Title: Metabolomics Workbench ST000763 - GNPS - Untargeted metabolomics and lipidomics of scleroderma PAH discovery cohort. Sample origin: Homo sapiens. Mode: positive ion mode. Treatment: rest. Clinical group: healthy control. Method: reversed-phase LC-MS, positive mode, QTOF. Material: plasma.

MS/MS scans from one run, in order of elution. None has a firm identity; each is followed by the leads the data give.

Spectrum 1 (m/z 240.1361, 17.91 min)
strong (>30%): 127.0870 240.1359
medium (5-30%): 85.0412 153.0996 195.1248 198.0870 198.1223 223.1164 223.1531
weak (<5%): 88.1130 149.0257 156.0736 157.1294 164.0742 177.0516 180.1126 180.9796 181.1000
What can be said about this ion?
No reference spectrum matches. No formula scored well. Small ions: 88.1130 C5H14N+.

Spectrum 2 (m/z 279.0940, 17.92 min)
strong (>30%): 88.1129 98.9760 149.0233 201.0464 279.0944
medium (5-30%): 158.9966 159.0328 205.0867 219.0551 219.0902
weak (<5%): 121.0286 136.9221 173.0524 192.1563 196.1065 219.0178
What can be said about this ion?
The ion is C18H16OP+. Some main peaks are unassigned, so the spectrum may be mixed.

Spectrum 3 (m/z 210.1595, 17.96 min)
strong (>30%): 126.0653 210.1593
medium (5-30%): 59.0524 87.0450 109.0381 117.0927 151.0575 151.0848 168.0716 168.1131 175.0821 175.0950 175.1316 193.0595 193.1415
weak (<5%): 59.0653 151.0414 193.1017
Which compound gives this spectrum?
Ion formula probably C11H20N3O+. This scan alone may not settle the call.

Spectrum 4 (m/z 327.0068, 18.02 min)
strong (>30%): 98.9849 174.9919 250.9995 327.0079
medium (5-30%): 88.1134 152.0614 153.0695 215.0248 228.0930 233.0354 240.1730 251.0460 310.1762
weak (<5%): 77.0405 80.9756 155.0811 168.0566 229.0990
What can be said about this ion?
C9H19Cl3O4P+; most likely C9H18Cl3O4P as [M+H]+. No structure assigned.

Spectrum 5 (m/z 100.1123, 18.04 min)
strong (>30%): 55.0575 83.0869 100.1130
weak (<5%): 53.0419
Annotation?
The ion is C6H14N+.

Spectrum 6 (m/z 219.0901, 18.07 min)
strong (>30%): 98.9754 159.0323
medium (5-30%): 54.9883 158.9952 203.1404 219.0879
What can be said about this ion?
Reads as metal adduct ion. Estimated probability 0.71.

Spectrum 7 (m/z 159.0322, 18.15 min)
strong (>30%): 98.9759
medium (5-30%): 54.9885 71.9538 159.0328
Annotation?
Reads as inorganic or metal-containing ion. Estimated probability 0.80.

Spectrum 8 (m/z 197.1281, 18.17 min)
strong (>30%): 113.0353 [C4H5N2O2+] 197.1290 [C10H17N2O2+ (precursor)]
medium (5-30%): 141.0929 152.9264 155.0809 [C7H11N2O2+] 155.9765
weak (<5%): 68.0524 84.0828 88.1130 [C5H14N+] 114.9484 137.9070 138.0962 154.9774 155.0520 155.0949 155.1177 [C8H15N2O+] 169.8914 179.0723
What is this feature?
C10H17N2O2+; most likely C10H16N2O2 as [M+H]+. No structure assigned. Estimated probability 0.80.
Ranked candidates for C10H16N2O2 [M+H]+: 1,3-dipropylpyrimidine-2,4-dione, CCCn1ccc(=O)n(CCC)c1=O 4%; CC(C)CC1CC12NC(=O)N(C)C2=O 4%; 3,6-di(propan-2-yloxy)pyridazine, CC(C)Oc1ccc(OC(C)C)nn1 3%; not listed 89%

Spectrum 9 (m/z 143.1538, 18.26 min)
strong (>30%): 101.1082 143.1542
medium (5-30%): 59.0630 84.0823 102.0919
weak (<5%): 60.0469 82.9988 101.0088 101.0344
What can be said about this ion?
Ion formula probably C8H19N2+. This spectrum alone may not be enough to confirm it.

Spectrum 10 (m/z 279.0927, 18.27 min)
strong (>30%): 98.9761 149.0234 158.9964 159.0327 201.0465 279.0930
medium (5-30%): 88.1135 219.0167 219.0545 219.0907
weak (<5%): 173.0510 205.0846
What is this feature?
The ion is C18H16OP+. Some main peaks are unassigned, so the spectrum may be mixed.

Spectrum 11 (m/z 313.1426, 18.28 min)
strong (>30%): 91.0550 [C7H7+] 149.0236 [C8H5O3+] 205.0870 [C12H13O3+] 313.1443 [C19H21O4+ (precursor)]
weak (<5%): 239.0701 [C15H11O3+]
Annotation?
Likely Benzyl butyl phthalate, CCCCOC(=O)c1ccccc1C(=O)OCc1ccccc1 or a close isomer (C19H20O4, [M+H]+). Likely class: Benzene and substituted derivatives. Estimated probability 0.81.
Ranked candidates for C19H20O4 [M+H]+: Benzyl butyl phthalate, CCCCOC(=O)c1ccccc1C(=O)OCc1ccccc1 45%; not listed 55%

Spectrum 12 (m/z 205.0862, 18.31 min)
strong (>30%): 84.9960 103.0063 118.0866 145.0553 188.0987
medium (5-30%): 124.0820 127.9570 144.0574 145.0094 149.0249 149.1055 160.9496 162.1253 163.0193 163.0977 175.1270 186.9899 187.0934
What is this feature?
Likely calcium adduct ion: CaC6H17N2O3+. This scan alone may not settle the call. Estimated probability 0.66.

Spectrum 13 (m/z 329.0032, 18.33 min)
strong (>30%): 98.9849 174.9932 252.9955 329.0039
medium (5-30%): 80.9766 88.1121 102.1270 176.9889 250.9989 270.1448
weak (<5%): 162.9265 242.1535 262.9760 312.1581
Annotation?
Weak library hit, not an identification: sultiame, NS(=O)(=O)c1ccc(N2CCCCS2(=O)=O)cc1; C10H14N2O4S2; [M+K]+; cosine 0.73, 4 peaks. No formula scored well. Small ions: 102.1270 C6H16N+, 88.1121 C5H14N+.

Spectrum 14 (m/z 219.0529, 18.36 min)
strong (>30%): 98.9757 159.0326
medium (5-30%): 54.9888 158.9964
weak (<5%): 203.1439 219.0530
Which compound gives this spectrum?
Reads as metal adduct ion. Estimated probability 0.60.

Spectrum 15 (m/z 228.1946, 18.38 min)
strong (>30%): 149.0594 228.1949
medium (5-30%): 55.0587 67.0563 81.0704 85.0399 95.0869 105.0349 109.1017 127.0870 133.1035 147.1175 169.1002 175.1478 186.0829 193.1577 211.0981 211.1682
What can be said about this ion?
The ion is C13H26NO2+.

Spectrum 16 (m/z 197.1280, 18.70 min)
strong (>30%): 113.0352 [C4H5N2O2+] 155.0820 [C7H11N2O2+] 197.1281 [C10H17N2O2+ (precursor)]
medium (5-30%): 141.0917 [C8H13O2+]
weak (<5%): 88.1114 [C5H14N+] 95.0618 110.0605 [C6H8NO+] 113.9509 114.9479 127.0506 [C5H7N2O2+] 137.1073 [C8H13N2+] 138.0548 [C7H8NO2+] 152.9267 154.0999 155.1168 155.9795 169.8939 180.0953
Identity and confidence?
Ion formula probably C10H17N2O2+. This ion alone may not settle the call. Estimated probability 0.68.

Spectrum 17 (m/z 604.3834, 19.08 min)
strong (>30%): 263.1637 [C16H23O3+] 604.3830 [C34H54NO8+ (precursor)]
medium (5-30%): 177.1266 [C12H17O+] 207.1011 [C12H15O3+] 475.2323 [C26H35O8+] 531.2935 [C30H43O8+]
weak (<5%): 87.0451 121.0648 163.0745 [C10H11O2+] 219.1382 [C14H19O2+] 587.3578 [C34H51O8+]
What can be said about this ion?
[M+NH4]+ of C34H50O8; best candidate, uncertain: Cc1cc(CCC(=O)OCCOCCOCCOC(=O)CCc2cc(C)c(O)c(C(C)(C)C)c2)cc(C(C)(C)C)c1O. Likely class: Benzene and substituted derivatives. Estimated probability 0.68.
Ranked candidates for C34H50O8 [M+NH4]+: Cc1cc(CCC(=O)OCCOCCOCCOC(=O)CCc2cc(C)c(O)c(C(C)(C)C)c2)cc(C(C)(C)C)c1O 68%; Cc1cc(O)c(C(C)(C)C)cc1CCC(=O)OCCOCCOCCOC(=O)CCc1cc(C(C)(C)C)c(O)cc1C 5%; not listed 27%
